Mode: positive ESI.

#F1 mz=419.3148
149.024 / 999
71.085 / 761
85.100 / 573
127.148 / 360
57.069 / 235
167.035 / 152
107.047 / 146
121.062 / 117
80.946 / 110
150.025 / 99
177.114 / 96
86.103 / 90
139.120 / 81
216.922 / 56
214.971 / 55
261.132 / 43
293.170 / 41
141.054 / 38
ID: Ion C26H43O4+, likely [M+H]+ of C26H42O4; structure open. A better scan would help confirm this. Retention 891 s.
Annotated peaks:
57.069: C4H9+
71.085: C5H11+
85.100: C6H13+
127.148: C9H19+
Possible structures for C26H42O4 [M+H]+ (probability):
Diisononyl phthalate, CC(C)CCCCCCOC(=O)c1ccccc1C(=O)OCCCCCCC(C)C (21%)
Bis(3,5,5-trimethylhexyl) phthalate, CC(CCOC(=O)c1ccccc1C(=O)OCCC(C)CC(C)(C)C)CC(C)(C)C (13%)
bis(4,6-dimethylheptyl) benzene-1,2-dicarboxylate, CC(C)CC(C)CCCOC(=O)c1ccccc1C(=O)OCCCC(C)CC(C)C (7%)
CCCCC(C)CCCOC(=O)c1ccccc1C(=O)OCCCCCCC(C)C (4%)
bis(4,5-dimethylheptyl) benzene-1,2-dicarboxylate, CCC(C)C(C)CCCOC(=O)c1ccccc1C(=O)OCCCC(C)C(C)CC (4%)
other (51%)

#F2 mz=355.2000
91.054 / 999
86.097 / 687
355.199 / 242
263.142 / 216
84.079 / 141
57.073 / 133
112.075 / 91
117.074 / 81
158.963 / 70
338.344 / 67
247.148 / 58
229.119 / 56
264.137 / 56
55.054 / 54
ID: Composition C21H27N2O3+; not identified further. A better scan would help confirm this. Retention 895 s.
Annotated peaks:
55.054: C4H7+
86.097: C5H12N+
91.054: C7H7+
112.075: C6H10NO+
247.148: C19H19+ (C2H8N2O3 lost)
263.142: C19H19O+ (C2H8N2O2 lost)
264.137: C18H18NO+ (C3H9NO2 lost)
355.199: C21H27N2O3+ (precursor)

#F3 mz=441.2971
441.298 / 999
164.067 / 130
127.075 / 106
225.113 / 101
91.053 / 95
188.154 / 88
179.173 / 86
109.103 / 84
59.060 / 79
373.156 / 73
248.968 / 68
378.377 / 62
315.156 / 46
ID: Tentative composition C26H42NaO4+. A better scan would help confirm this. Retention 894 s.

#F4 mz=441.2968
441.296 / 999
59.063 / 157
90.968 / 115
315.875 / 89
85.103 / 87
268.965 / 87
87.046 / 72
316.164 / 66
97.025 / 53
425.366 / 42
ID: Tentative composition C26H42NaO4+. A better scan would help confirm this. Retention 892 s.

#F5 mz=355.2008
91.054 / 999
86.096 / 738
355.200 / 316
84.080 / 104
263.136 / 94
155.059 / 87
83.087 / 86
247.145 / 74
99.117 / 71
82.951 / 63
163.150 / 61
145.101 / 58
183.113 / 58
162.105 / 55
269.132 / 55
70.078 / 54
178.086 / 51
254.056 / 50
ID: Composition C21H27N2O3+; not identified further. A better scan would help confirm this. Retention 892 s.
Annotated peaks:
84.080: C5H10N+
86.096: C5H12N+
91.054: C7H7+
99.117: C7H15+
145.101: C11H13+
155.059: C10H7N2+
178.086: C10H12NO2+ (C11H15NO lost)
183.113: C9H15N2O2+ (C12H12O lost)
247.145: C19H19+ (C2H8N2O3 lost)
263.136: C14H19N2O3+ (C7H8 lost)
355.200: C21H27N2O3+ (precursor)

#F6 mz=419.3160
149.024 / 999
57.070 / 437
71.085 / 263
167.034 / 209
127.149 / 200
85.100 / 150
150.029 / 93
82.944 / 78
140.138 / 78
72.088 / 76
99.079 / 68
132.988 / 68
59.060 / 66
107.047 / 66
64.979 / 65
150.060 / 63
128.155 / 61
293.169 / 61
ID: Ion C26H43O4+, likely [M+H]+ of C26H42O4; structure open. Class: Benzene and substituted derivatives. A better scan would help confirm this. Retention 890 s.
Annotated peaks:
57.070: C4H9+
71.085: C5H11+
85.100: C6H13+
99.079: C6H11O+
149.024: C8H5O3+
167.034: C8H7O4+
Possible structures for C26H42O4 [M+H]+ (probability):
Diisononyl phthalate, CC(C)CCCCCCOC(=O)c1ccccc1C(=O)OCCCCCCC(C)C (21%)
Bis(3,5,5-trimethylhexyl) phthalate, CC(CCOC(=O)c1ccccc1C(=O)OCCC(C)CC(C)(C)C)CC(C)(C)C (13%)
bis(4,6-dimethylheptyl) benzene-1,2-dicarboxylate, CC(C)CC(C)CCCOC(=O)c1ccccc1C(=O)OCCCC(C)CC(C)C (7%)
CCCCC(C)CCCOC(=O)c1ccccc1C(=O)OCCCCCCC(C)C (4%)
bis(4,5-dimethylheptyl) benzene-1,2-dicarboxylate, CCC(C)C(C)CCCOC(=O)c1ccccc1C(=O)OCCCC(C)C(C)CC (4%)
other (51%)

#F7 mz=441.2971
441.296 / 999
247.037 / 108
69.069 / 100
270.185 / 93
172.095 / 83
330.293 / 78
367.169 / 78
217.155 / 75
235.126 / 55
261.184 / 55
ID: Tentative composition C26H42NaO4+. A better scan would help confirm this. Retention 894 s.

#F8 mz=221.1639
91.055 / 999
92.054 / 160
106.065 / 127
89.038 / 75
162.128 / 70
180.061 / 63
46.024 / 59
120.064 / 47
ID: Ion C13H21N2O+, likely [M+H]+ of C13H20N2O; structure open. Retention 893 s.
Annotated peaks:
89.038: C7H5+ (C6H16N2O lost)
91.055: C7H7+ (C6H14N2O lost)
106.065: C7H8N+ (C6H13NO lost)
162.128: C11H16N+ (C2H5NO lost)

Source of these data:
Organism or sample type: Nepenthes x ventrata
Mass spectrometer: Bruker Daltonics maXis series
Preparation in this study: Tissue powder extracted with MeOH:ammonium acetate buffer (polar) or MTBE:MeOH:water (lipid); UPLC-ESI-qTOF (Bruker maXis), positive mode, data-dependent MS/MS; polar extracts injected concentrated and 1:10 diluted.
Study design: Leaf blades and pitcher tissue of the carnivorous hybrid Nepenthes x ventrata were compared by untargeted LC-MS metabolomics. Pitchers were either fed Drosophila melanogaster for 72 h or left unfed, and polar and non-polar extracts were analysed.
Extract: non-polar (MTBE)
Time: 72 h
Treatment: untreated (no prey)
Material: pitcher tissue
Method: diluted 1:10 injection, positive mode
Data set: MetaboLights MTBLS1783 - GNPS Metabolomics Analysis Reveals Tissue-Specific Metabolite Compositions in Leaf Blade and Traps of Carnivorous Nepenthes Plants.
Tags: GNPS Metabolomics MetaboLights
